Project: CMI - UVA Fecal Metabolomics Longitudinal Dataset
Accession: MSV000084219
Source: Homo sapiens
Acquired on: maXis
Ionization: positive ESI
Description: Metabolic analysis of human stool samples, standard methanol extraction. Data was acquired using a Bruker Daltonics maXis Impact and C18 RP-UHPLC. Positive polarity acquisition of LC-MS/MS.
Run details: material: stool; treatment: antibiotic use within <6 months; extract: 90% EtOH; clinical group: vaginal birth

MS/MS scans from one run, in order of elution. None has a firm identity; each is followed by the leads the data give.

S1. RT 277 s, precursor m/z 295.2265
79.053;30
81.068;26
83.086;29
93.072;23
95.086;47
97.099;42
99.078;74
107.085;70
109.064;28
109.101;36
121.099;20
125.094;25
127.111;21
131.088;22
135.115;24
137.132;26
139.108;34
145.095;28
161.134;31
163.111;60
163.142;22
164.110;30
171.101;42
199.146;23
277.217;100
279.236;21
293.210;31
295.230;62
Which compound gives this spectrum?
Low-mass fragments fit 109.101 C8H13+, 107.085 C8H11+.

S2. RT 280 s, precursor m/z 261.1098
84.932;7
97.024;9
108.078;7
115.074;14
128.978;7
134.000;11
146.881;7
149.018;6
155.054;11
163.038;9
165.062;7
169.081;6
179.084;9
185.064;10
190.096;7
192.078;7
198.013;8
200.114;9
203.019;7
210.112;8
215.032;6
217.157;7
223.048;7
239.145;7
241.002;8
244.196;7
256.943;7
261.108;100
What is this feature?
Best ion formula, uncertain: C13H18NaO4+. A better scan would help confirm this.

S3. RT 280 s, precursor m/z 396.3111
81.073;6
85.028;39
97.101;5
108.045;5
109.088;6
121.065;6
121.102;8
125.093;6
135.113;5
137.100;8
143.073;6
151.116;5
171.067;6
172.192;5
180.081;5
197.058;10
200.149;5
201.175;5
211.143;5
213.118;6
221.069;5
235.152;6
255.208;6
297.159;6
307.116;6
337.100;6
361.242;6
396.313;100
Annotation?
Low-mass fragments fit 97.101 C7H13+, 85.028 C4H5O2+.

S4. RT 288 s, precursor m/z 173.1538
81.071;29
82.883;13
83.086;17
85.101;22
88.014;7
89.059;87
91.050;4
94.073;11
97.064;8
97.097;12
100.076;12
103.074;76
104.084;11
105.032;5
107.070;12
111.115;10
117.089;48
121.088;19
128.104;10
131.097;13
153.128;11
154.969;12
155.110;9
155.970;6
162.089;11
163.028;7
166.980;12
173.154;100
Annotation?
C10H21O2+; most likely C10H20O2 as [M+H]+. No structure assigned.

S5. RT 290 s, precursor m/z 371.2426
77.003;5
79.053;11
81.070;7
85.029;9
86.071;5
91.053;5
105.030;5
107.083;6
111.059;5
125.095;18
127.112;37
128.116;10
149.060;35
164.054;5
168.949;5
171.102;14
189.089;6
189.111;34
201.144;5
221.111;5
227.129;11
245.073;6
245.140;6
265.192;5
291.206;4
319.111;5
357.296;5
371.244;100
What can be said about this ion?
Best ion formula, uncertain: C20H35O6+.

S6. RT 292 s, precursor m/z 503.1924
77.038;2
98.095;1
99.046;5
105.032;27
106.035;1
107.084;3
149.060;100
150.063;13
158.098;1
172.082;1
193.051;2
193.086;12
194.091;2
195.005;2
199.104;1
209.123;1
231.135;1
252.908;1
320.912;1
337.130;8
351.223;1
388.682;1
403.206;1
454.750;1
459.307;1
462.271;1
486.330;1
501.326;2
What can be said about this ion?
C26H31O10+; most likely C26H30O10 as [M+H]+. No structure assigned. A better scan would help confirm this. Estimated probability 0.73.
Structure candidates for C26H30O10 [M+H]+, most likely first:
O=C(CCC(=O)OCCOCCOC(=O)c1ccccc1)OCCOCCOC(=O)c1ccccc1 (in silico), p=0.11
something else, p=0.89
Peak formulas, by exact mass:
193.086: C11H13O3+
149.060: C9H9O2+

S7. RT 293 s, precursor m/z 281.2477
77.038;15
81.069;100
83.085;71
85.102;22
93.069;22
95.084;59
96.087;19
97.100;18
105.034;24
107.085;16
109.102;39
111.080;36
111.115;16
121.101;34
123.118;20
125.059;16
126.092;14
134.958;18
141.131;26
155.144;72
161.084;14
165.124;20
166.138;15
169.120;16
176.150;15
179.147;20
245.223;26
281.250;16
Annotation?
Ion formula C18H33O2+; adduct and structure open.

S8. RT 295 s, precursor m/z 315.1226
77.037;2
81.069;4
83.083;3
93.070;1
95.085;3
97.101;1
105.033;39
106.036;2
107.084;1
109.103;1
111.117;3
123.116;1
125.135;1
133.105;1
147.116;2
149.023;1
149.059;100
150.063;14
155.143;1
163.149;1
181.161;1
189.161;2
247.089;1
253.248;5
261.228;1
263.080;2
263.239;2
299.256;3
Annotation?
[M+H]+ of C18H18O5, probably Diethylene glycol dibenzoate, O=C(OCCOCCOC(=O)c1ccccc1)c1ccccc1. Estimated probability 0.82.
Structure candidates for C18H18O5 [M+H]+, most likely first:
Diethylene glycol dibenzoate, O=C(OCCOCCOC(=O)c1ccccc1)c1ccccc1, p=0.82
something else, p=0.18
Peak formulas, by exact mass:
149.059: C9H9O2+ (piece *CCOC(=O)c1ccccc1)
105.033: C7H5O+ benzoyl

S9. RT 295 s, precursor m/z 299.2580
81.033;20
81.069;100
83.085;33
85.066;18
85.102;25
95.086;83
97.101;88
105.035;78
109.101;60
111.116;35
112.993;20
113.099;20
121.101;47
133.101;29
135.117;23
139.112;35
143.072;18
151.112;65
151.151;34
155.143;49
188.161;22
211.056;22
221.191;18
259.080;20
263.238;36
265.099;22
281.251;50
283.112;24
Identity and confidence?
Ion formula C18H35O3+; adduct and structure open.

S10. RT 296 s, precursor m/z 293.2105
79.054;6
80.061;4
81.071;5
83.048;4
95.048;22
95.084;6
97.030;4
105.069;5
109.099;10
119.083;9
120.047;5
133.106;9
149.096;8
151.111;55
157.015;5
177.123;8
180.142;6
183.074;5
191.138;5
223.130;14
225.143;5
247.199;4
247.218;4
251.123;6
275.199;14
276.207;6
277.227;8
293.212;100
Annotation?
Best ion formula, uncertain: C18H29O3+.

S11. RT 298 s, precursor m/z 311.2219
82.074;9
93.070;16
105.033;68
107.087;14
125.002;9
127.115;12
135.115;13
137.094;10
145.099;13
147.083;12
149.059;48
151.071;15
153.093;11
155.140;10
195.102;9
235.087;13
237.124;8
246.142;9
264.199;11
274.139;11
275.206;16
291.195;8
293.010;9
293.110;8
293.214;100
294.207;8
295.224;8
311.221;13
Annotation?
Best ion formula, uncertain: C18H31O4+.

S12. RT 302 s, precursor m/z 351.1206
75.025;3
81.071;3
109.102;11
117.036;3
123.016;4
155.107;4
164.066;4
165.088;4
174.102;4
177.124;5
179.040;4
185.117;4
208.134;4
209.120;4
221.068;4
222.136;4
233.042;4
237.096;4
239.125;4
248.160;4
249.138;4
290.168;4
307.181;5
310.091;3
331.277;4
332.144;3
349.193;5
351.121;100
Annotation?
Ion formula C19H20NaO5+; adduct and structure open. This ion alone may not settle the call.

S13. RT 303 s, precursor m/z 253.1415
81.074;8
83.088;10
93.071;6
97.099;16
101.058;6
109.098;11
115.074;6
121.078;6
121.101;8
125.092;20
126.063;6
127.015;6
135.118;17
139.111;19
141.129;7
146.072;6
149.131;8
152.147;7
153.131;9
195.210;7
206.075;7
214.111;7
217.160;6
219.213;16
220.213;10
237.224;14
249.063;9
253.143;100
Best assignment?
Low-mass fragments fit 121.101 C9H13+.

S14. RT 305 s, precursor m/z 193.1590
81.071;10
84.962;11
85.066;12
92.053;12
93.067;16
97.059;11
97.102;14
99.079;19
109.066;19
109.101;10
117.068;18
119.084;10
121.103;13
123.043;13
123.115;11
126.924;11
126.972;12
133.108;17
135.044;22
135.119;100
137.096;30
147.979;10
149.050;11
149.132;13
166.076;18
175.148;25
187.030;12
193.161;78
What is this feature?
Neutral losses: H2O to 175.148, C4H8 to 137.096. Low-mass fragments fit 137.096 C9H13O+, 109.101 C8H13+.

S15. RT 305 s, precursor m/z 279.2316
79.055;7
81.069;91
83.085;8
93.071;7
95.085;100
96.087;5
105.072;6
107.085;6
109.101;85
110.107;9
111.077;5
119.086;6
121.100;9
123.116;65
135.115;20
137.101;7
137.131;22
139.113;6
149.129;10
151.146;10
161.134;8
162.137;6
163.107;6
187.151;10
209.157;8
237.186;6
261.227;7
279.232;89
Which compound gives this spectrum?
Probably FA 18:3, C18H30O2, as [M+H]+. Estimated probability 0.81.
Peak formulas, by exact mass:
279.232: precursor
123.116: C9H15+
121.100: C9H13+
119.086: C9H11+
109.101: C8H13+
107.085: C8H11+
95.085: C7H11+
83.085: C6H11+
81.069: C6H9+
79.055: C6H7+

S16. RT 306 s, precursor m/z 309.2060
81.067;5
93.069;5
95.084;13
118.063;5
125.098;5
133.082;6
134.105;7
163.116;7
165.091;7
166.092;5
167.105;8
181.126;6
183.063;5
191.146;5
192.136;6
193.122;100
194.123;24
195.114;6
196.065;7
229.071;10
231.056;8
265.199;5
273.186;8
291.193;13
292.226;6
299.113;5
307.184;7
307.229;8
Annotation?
C18H29O4+; most likely C18H28O4 as [M+H]+. No structure assigned. Estimated probability 0.72.
Peak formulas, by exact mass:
193.122: C12H17O2+
165.091: C10H13O2+
95.084: C7H11+
93.069: C7H9+

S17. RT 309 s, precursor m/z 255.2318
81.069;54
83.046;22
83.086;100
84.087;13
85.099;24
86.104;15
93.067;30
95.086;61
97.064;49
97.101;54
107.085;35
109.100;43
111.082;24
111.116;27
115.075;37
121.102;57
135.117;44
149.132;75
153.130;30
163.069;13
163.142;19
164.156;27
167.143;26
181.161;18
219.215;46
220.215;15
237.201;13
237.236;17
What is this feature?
Ion formula C16H31O2+; adduct and structure open.

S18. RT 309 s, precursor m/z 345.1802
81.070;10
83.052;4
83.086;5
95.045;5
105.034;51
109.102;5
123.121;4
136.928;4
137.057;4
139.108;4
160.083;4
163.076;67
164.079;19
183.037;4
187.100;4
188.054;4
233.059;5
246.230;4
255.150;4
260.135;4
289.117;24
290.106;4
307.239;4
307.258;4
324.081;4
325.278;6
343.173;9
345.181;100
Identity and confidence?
C19H25N2O4+; most likely C19H24N2O4 as [M+H]+. No structure assigned. A better scan would help confirm this. Estimated probability 0.81.
Peak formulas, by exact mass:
345.181: precursor
289.117: C15H17N2O4+ (C4H8 lost)
163.076: C10H11O2+
109.102: C8H13+
105.034: C7H5O+
81.070: C6H9+

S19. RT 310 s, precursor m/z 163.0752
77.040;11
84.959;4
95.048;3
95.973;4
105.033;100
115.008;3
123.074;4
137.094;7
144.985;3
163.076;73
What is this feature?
C10H11O2+; most likely C10H10O2 as [M+H]+. No structure assigned. A better scan would help confirm this. Estimated probability 0.91.
Structure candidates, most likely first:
CC(C)C(=O)c1ccc(O)c(O)c1 as [M+H-H2O]+, p=0.11
Benzoylacetone, CC(=O)CC(=O)c1ccccc1 as [M+H]+, p=0.05
1-(7-methoxycyclohepta-1,3,4,6-tetraen-1-yl)ethanone, COC1=CC=C=CC=C1C(C)=O as [M+H]+, p=0.03
something else, p=0.81
Peak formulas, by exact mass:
163.076: precursor
105.033: C7H5O+ (C3H6O lost)
